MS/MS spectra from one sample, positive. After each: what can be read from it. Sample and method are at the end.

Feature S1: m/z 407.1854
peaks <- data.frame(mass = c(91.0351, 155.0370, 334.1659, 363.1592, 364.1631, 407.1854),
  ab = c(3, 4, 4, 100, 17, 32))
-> Tentative composition C25H27O5+. Elutes at 16.1 min.

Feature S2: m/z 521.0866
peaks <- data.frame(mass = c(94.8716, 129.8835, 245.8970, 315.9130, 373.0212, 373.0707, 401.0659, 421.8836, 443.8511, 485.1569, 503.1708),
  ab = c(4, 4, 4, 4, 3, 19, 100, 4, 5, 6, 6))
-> Tentative composition C30H17O9+. Elutes at 13.7 min.

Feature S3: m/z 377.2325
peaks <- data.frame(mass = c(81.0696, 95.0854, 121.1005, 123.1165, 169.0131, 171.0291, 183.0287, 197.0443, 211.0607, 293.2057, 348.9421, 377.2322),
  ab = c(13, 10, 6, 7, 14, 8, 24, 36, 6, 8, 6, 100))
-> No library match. Formula candidates: C22H33O5+ (score 0.89, explains 72%). If C22H33O5+: assigned ions: 197.0443 C9H9O5+, 183.0287 C8H7O5+, 171.0291 C7H7O5+, 169.0131 C7H5O5+, 123.1165 C9H15+, 121.1005 C9H13+, 95.0854 C7H11+, 81.0696 C6H9+. Elutes at 14.1 min.

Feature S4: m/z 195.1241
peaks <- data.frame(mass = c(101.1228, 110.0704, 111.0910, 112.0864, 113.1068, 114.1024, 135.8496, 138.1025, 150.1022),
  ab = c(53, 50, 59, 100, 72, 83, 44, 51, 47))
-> Tentative composition C9H15N4O+. Estimated probability 0.68. Elutes at 16.6 min.
Fragment ions: 150.1022 = C8H12N3+ | 138.1025 = C7H12N3+ | 114.1024 = C5H12N3+ | 113.1068 = C6H13N2+ | 112.0864 = C5H10N3+ | 111.0910 = C6H11N2+ | 110.0704 = C5H8N3+

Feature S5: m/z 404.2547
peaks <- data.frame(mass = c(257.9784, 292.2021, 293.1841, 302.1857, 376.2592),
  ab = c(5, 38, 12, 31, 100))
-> Tentative composition C22H34N3O4+. Estimated probability 0.83. Elutes at 15.1 min.
Fragment ions: 376.2592 = C21H34N3O3+ | 302.1857 = C17H24N3O2+

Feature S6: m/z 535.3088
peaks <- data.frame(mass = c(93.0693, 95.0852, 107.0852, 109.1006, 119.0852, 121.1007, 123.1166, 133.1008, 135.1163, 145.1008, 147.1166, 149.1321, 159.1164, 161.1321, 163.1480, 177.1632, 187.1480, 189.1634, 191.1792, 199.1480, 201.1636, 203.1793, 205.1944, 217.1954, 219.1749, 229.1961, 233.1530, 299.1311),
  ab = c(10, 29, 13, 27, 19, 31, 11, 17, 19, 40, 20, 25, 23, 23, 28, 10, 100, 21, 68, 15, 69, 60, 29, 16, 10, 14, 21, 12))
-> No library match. Formula candidates: C30H47O6S+ (score 0.49, explains 96%); C24H48NaO11+ (score 0.14, explains 96%). Fragments with one fitting formula: 163.1480 C12H19+, 161.1321 C12H17+, 159.1164 C12H15+, 149.1321 C11H17+, 147.1166 C11H15+, 145.1008 C11H13+, 135.1163 C10H15+, 133.1008 C10H13+, 123.1166 C9H15+, 121.1007 C9H13+, 119.0852 C9H11+, 109.1006 C8H13+, 107.0852 C8H11+, 95.0852 C7H11+, 93.0693 C7H9+. Elutes at 15.0 min.

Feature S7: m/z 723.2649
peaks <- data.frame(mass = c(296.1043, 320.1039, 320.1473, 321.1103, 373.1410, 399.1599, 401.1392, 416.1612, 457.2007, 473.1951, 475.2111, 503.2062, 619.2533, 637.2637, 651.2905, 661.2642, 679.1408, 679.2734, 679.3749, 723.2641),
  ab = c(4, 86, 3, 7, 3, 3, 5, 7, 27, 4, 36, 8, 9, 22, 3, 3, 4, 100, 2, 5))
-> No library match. Formula: undetermined. Precursor loses CO2 to 679.2734, C3H2O3 to 637.2637. Elutes at 13.4 min.

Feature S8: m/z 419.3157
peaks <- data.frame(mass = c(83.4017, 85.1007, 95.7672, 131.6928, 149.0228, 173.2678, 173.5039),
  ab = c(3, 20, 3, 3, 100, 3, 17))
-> Ion formula C26H43O4+; adduct and structure open. Class: Benzene and substituted derivatives. Estimated probability 1.00. Elutes at 15.8 min.
Fragment ions: 149.0228 = C8H5O3+ | 85.1007 = C6H13+
Candidates for C26H42O4 [M+H]+, with the chance of each: Diisononyl phthalate, CC(C)CCCCCCOC(=O)c1ccccc1C(=O)OCCCCCCC(C)C 0.14 | Octyl decyl phthalate, CCCCCCCCCCOC(=O)c1ccccc1C(=O)OCCCCCCCC 0.05 | 2-(5,6-dibutyldecan-5-yloxycarbonyl)benzoic acid, CCCCC(CCCC)C(CCCC)(CCCC)OC(=O)c1ccccc1C(=O)O 0.04 | Dinonyl phthalate, CCCCCCCCCOC(=O)c1ccccc1C(=O)OCCCCCCCCC 0.04 | bis(2-methyloctyl) benzene-1,2-dicarboxylate, CCCCCCC(C)COC(=O)c1ccccc1C(=O)OCC(C)CCCCCC 0.04 | none of these 0.69

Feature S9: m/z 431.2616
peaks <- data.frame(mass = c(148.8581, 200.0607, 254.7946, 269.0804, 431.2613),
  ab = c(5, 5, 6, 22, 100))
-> Tentative composition C20H40NaO8+. This ion alone may not settle the call. Elutes at 13.1 min.

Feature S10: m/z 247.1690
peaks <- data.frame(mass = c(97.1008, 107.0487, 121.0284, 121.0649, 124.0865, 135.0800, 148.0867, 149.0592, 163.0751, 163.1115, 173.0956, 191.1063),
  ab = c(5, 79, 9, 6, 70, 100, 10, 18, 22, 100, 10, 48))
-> Possibly a dimer of the ion at 124.0865. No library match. Formula candidates: C16H23O2+ (score 0.84, explains 83%). If C16H23O2+: fragment formulas: 191.1063 C12H15O2+, 173.0956 C12H13O+, 163.1115 C11H15O+, 163.0751 C10H11O2+, 149.0592 C9H9O2+, 135.0800 C9H11O+, 121.0649 C8H9O+, 121.0284 C7H5O2+, 107.0487 C7H7O+, 97.1008 C7H13+. Precursor loses C4H8 to 191.1063. Elutes at 14.7 min.

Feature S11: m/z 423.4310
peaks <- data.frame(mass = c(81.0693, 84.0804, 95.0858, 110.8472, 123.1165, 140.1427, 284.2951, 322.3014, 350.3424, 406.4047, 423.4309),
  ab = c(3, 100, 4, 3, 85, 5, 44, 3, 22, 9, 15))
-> Likely N-(2,2,6,6-tetramethylpiperidin-4-yl)octadecanamide, CCCCCCCCCCCCCCCCCC(=O)NC1CC(C)(C)NC(C)(C)C1 or a close isomer (C27H54N2O, [M+H]+). Class: Fatty Acyls. Estimated probability 0.72. Elutes at 15.0 min.
Fragment ions: 423.4309 = C27H55N2O+ precursor | 140.1427 = C9H18N+ | 123.1165 = C9H15+ | 84.0804 = C5H10N+
Candidates for C27H54N2O [M+H]+, with the chance of each: N-(2,2,6,6-tetramethylpiperidin-4-yl)octadecanamide, CCCCCCCCCCCCCCCCCC(=O)NC1CC(C)(C)NC(C)(C)C1 0.72 | none of these 0.28

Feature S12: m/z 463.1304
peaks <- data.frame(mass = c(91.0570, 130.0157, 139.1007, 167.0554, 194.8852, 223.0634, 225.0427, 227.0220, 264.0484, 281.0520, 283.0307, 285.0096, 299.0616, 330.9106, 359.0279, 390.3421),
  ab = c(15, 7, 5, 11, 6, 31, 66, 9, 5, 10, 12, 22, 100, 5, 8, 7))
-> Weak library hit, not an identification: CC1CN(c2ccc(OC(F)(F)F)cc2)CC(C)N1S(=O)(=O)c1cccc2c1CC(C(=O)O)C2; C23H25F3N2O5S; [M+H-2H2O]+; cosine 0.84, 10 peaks. Formula: undetermined. Fragments with one fitting formula: 167.0554 C6H7N4O2+. Elutes at 15.2 min.

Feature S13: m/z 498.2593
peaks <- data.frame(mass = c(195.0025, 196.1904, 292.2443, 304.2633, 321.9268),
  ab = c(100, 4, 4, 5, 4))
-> [M+Na]+ of C23H42NO7P; a weak lead is GP-NAE 18:3, CCCCCC=CCC=CCC=CCCCCC(=O)NCCOP(=O)(O)OCC(O)CO or something close to it. Class: Glycerophospholipids. Estimated probability 0.51. Elutes at 15.8 min.
Fragment ions: 304.2633 = C20H34NO+ | 195.0025 = C3H9NaO6P+
Candidates for C23H42NO7P [M+Na]+, with the chance of each: GP-NAE 18:3, CCCCCC=CCC=CCC=CCCCCC(=O)NCCOP(=O)(O)OCC(O)CO 0.50 | none of these 0.50

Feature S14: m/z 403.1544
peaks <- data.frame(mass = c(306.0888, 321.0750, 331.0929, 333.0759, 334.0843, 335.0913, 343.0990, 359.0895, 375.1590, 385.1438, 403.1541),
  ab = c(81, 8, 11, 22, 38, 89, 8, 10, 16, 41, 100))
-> Tentative composition C25H23O5+. Elutes at 15.7 min.

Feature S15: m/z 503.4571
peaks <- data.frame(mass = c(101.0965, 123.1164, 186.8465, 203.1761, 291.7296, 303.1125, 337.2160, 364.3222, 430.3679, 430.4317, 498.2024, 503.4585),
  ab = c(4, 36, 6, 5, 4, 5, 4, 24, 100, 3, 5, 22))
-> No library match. Formula candidates: C32H59N2O2+ (score 0.71, explains 42%). Top candidate: [M+H]+ of C32H58N2O2. If C32H59N2O2+: assigned ions: 430.3679 C28H48NO2+, 123.1164 C9H15+. Elutes at 16.1 min.

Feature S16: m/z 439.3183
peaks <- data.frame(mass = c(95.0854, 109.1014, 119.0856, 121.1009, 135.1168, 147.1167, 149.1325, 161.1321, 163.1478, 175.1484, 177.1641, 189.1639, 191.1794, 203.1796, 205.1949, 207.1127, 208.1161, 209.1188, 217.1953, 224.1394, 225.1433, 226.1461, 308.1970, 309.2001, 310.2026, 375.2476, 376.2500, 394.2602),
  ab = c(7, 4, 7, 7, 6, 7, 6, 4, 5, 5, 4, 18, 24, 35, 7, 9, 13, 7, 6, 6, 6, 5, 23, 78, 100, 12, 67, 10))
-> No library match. Formula: undetermined. Precursor loses C2H7N to 394.2602. Fragments with one fitting formula: 149.1325 C11H17+, 147.1167 C11H15+, 135.1168 C10H15+, 121.1009 C9H13+, 119.0856 C9H11+, 95.0854 C7H11+. Elutes at 15.3 min.

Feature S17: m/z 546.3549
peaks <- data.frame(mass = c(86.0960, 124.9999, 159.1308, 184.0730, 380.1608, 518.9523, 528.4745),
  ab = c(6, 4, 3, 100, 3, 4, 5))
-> C28H53NO7P+; most likely C28H52NO7P as [M+H]+. No structure assigned. Class: Glycerophospholipids. Estimated probability 0.81. Elutes at 15.6 min.
Fragment ions: 184.0730 = C5H15NO4P+ | 86.0960 = C5H12N+

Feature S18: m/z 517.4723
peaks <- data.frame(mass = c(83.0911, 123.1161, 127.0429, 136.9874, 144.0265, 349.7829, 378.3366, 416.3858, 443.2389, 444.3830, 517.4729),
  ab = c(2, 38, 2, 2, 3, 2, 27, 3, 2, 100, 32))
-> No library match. Formula candidates: C33H61N2O2+ (score 0.81, explains 66%). Top candidate: [M+H]+ of C33H60N2O2. If C33H61N2O2+: fragment formulas: 444.3830 C29H50NO2+, 378.3366 C24H44NO2+, 123.1161 C9H15+. Elutes at 16.5 min.

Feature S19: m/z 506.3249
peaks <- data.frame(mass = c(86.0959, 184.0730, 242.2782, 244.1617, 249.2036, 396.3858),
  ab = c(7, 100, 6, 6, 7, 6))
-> Tentative composition C25H49NO7P+. Class: Glycerophospholipids. Estimated probability 0.79. Elutes at 14.2 min.
Fragment ions: 184.0730 = C5H15NO4P+ | 86.0959 = C5H12N+

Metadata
Source: Sorghum bicolor
Mass spectrometer: Orbitrap Fusion
Strain: accession PI56
Method: HSS T3 reversed-phase LC, positive ESI, Orbitrap Fusion
Material: root
Title: Sorghum Root Metabolomics
